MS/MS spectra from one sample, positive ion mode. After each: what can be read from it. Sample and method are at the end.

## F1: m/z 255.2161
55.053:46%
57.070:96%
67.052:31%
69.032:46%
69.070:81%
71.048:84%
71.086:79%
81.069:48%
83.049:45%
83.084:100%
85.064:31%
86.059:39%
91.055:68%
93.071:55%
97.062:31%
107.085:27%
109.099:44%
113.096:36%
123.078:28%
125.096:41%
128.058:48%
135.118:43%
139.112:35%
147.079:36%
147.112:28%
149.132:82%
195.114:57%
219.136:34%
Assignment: Small ions: 86.059 C4H8NO+, 71.086 C5H11+, 69.070 C5H9+, 57.070 C4H9+. It comes off at 14.7 min.

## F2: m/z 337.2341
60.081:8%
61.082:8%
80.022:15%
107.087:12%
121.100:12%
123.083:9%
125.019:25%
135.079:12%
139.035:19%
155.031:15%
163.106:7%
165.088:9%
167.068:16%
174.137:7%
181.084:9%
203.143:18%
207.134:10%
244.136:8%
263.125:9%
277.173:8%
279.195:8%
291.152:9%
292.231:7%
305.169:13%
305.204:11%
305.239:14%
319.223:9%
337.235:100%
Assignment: Losses from the precursor: H2O to 319.223. Small ions: 107.087 C8H11+, 60.081 C3H10N+. It comes off at 14.7 min.

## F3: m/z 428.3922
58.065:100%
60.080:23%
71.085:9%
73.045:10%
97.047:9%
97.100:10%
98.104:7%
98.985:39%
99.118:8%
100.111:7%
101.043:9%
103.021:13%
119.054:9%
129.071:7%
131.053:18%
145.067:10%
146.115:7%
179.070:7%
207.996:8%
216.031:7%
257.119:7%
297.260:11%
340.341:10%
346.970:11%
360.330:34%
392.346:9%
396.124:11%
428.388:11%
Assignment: Losses from the precursor: C5H8 to 360.330. Small ions: 129.071 C10H9+, 99.118 C7H15+, 97.100 C7H13+, 71.085 C5H11+, 60.080 C3H10N+, 58.065 C3H8N+. It comes off at 14.7 min.

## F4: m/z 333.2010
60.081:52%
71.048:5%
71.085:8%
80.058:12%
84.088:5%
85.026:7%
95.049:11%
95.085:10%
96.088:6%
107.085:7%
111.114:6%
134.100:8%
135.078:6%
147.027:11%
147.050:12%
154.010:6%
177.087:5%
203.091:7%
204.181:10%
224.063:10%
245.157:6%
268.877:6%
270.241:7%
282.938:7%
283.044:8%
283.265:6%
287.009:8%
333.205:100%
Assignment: Small ions: 95.085 C7H11+, 71.085 C5H11+, 60.081 C3H10N+. It comes off at 14.7 min.

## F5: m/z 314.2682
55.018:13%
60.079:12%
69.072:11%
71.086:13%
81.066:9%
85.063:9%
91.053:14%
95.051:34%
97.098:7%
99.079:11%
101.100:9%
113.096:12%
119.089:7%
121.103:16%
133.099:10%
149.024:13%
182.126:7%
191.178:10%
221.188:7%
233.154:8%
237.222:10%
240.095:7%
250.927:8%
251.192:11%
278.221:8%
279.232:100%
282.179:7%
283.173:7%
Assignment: Tentative composition C18H36NO3+. It comes off at 14.7 min.
Fragment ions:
55.018: C3H3O+
71.086: C5H11+
91.053: C7H7+
95.051: C6H7O+
113.096: C7H13O+
237.222: C16H29O+
279.232: C18H31O2+

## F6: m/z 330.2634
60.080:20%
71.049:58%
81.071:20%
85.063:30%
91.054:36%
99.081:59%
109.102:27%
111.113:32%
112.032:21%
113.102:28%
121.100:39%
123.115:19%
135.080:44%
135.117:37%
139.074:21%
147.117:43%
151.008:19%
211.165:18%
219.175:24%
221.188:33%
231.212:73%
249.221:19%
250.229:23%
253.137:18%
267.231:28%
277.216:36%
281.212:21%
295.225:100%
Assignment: Tentative composition C18H36NO4+. It comes off at 14.7 min.
Fragment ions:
71.049: C4H7O+
81.071: C6H9+
91.054: C7H7+
99.081: C6H11O+
109.102: C8H13+
135.080: C9H11O+
135.117: C10H15+
139.074: C8H11O2+
147.117: C11H15+
219.175: C15H23O+
231.212: C17H27+
249.221: C17H29O+
267.231: C17H31O2+
277.216: C18H29O2+
281.212: C17H29O3+
295.225: C18H31O3+

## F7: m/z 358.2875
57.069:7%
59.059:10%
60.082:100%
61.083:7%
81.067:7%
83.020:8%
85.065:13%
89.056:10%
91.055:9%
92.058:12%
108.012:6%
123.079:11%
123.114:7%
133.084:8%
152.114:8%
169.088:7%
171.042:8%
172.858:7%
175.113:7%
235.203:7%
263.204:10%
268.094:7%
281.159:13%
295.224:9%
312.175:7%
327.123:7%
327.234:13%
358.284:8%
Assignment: Small ions: 91.055 C7H7+, 60.082 C3H10N+, 59.059 C2H7N2+. Candidate ion formulas, none certain: C22H36N3O+ 0.09. It comes off at 14.8 min.

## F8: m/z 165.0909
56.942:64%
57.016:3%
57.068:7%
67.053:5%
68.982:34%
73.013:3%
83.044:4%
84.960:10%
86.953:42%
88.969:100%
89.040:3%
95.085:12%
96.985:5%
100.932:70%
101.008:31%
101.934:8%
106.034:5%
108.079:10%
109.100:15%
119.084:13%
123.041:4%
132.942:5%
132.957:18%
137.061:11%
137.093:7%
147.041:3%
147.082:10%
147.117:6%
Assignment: Tentative composition C10H13O2+. A better scan would help confirm this. Some main peaks are unassigned, so the spectrum may be mixed. It comes off at 14.8 min.

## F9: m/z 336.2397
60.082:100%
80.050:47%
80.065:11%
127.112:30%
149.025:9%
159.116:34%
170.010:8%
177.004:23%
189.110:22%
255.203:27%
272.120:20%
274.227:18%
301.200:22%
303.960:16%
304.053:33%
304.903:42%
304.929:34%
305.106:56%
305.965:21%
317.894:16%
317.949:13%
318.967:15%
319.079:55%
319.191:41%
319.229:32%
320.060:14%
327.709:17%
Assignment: Small ions: 80.050 C5H6N+, 60.082 C3H10N+. It comes off at 14.8 min.

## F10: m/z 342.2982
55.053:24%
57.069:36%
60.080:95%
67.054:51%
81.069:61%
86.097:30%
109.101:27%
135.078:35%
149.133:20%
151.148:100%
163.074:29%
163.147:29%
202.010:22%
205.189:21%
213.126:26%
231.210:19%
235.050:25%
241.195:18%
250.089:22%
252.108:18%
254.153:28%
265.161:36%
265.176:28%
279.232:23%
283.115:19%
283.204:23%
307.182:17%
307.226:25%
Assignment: Small ions: 109.101 C8H13+, 86.097 C5H12N+, 67.054 C5H7+, 60.080 C3H10N+, 55.053 C4H7+. It comes off at 14.8 min.

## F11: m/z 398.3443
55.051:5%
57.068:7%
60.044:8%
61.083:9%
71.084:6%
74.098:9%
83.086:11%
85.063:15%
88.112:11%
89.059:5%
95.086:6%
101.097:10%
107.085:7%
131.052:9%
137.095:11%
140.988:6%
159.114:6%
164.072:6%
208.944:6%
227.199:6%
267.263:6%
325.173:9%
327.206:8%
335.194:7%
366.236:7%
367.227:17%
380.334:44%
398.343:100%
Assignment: Losses from the precursor: H2O to 380.334. Small ions: 101.097 C6H13O+, 95.086 C7H11+, 89.059 C4H9O2+, 88.112 C5H14N+, 83.086 C6H11+, 60.044 C2H6NO+. It comes off at 14.8 min.

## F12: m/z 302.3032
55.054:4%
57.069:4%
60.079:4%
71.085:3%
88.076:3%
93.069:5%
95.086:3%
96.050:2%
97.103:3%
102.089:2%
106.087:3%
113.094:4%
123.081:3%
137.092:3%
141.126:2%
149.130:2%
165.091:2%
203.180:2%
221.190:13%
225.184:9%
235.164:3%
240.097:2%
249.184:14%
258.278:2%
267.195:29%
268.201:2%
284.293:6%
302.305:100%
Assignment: Losses from the precursor: H2O to 284.293. Small ions: 95.086 C7H11+, 88.076 C4H10NO+, 71.085 C5H11+, 57.069 C4H9+, 55.054 C4H7+. It comes off at 14.9 min.

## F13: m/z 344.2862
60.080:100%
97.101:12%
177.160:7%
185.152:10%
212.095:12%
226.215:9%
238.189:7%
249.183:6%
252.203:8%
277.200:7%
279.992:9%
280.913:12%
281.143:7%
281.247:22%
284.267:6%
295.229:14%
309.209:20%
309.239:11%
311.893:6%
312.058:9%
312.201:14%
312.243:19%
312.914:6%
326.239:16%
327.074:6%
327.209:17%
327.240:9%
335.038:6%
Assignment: Small ions: 97.101 C7H13+, 60.080 C3H10N+. It comes off at 14.9 min.

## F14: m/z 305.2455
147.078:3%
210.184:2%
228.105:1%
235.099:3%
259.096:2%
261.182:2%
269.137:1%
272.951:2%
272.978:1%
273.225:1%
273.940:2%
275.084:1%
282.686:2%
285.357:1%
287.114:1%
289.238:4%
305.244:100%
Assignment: Tentative composition C18H34NaO2+. Another ion of the same compound would help confirm this. It comes off at 14.9 min.

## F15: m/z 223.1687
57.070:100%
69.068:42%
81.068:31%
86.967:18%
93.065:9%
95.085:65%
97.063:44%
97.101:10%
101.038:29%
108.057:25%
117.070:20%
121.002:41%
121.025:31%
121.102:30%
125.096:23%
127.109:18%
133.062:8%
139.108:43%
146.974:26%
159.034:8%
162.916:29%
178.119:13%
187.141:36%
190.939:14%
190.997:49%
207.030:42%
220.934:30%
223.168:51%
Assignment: Small ions: 121.102 C9H13+, 97.101 C7H13+, 57.070 C4H9+. It comes off at 14.9 min.

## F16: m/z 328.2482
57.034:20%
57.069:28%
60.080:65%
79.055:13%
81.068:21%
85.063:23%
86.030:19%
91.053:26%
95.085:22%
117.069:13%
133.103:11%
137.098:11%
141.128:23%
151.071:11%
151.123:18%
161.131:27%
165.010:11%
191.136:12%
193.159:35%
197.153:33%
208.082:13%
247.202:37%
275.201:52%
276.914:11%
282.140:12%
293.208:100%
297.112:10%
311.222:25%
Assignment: Composition C18H34NO4+; not identified further. It comes off at 14.9 min.

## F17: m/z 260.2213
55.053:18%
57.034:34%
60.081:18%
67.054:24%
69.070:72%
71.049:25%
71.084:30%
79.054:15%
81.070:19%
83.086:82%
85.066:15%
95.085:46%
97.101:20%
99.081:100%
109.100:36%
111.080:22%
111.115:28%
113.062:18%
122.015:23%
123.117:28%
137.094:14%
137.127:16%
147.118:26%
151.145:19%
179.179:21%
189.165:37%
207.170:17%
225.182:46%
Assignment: Small ions: 99.081 C6H11O+, 97.101 C7H13+, 83.086 C6H11+, 69.070 C5H9+, 60.081 C3H10N+, 57.034 C3H5O+, 55.053 C4H7+. Candidate ion formulas, none certain: C14H30NO3+ 0.33. It comes off at 14.9 min.

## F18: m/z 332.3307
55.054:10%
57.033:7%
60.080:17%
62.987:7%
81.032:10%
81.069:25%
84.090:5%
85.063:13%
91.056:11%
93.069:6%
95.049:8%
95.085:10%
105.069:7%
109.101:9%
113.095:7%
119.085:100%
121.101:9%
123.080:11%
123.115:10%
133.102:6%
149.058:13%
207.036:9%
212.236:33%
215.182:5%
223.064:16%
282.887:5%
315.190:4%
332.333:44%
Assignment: Tentative composition C21H43NNa+. It comes off at 15.0 min.

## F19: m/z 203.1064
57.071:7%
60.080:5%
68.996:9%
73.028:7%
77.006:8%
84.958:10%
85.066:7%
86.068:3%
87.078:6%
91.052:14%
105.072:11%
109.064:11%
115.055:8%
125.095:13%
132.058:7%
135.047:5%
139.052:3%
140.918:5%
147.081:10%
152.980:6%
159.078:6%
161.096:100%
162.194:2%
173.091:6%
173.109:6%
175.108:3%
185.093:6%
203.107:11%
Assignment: Tentative composition C13H15O2+. It comes off at 15.0 min.
Fragment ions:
57.071: C4H9+
73.028: C3H5O2+
109.064: C7H9O+
115.055: C9H7+
147.081: C10H11O+
161.096: C11H13O+
203.107: precursor

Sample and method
Instrument: 6545 Q-TOF LC/MS
Run type: blank
Title: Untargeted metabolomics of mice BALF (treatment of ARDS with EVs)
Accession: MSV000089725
